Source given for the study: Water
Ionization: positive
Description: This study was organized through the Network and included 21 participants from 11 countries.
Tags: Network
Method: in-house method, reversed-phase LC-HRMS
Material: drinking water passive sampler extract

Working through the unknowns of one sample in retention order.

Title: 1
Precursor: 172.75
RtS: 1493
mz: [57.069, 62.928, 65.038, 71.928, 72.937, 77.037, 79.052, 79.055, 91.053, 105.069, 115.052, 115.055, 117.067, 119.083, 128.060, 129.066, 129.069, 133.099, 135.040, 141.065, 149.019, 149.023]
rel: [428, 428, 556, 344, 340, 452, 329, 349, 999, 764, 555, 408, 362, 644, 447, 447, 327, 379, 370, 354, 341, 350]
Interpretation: No confident match or formula.

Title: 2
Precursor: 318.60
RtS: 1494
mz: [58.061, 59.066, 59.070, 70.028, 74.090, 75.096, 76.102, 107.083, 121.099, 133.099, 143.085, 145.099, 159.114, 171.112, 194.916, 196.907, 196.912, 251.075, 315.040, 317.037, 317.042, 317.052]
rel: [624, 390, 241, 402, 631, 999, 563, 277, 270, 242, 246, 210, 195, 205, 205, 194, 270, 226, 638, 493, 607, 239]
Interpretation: Not annotated.

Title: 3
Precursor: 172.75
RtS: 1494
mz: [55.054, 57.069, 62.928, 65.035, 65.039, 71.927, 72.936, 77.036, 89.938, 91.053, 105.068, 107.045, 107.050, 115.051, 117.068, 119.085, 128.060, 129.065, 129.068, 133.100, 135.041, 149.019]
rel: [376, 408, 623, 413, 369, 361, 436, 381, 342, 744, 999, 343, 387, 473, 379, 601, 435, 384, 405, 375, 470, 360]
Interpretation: Not annotated.

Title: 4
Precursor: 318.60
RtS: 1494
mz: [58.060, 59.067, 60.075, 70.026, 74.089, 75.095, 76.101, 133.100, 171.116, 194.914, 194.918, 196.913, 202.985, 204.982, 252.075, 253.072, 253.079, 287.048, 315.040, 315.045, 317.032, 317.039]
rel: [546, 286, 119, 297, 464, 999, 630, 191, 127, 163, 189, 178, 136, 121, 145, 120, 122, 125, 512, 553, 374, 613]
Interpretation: Not annotated.

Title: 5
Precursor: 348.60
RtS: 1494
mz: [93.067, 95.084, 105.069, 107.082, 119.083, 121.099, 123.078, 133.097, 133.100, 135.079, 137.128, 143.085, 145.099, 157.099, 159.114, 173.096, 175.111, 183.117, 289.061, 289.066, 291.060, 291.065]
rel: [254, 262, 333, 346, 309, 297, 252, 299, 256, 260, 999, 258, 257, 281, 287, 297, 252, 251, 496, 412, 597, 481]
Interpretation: Low-mass fragments fit 107.082 C3H11N2O2+.

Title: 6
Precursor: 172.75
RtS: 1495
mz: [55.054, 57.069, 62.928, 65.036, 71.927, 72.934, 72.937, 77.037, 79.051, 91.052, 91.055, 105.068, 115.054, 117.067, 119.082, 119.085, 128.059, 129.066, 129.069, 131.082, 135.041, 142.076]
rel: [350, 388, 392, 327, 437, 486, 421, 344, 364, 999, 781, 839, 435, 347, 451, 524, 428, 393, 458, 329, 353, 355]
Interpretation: No confident match or formula.

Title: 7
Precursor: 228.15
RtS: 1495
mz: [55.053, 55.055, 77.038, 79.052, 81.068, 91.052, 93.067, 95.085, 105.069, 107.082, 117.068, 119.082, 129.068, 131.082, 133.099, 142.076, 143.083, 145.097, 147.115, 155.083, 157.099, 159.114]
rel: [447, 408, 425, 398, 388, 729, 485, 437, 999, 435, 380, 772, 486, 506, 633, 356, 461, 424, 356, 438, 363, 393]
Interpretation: Low-mass fragments fit 107.082 C3H11N2O2+, 95.085 C7H11+.

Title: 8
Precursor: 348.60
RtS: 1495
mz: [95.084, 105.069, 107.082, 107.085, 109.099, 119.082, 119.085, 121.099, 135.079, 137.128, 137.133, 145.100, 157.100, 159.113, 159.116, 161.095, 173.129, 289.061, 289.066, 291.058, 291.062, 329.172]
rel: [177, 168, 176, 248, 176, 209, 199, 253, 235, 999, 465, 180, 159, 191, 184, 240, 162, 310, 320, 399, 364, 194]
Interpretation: Low-mass fragments fit 137.133 C10H17+, 119.082 C4H11N2O2+, 107.082 C3H11N2O2+.
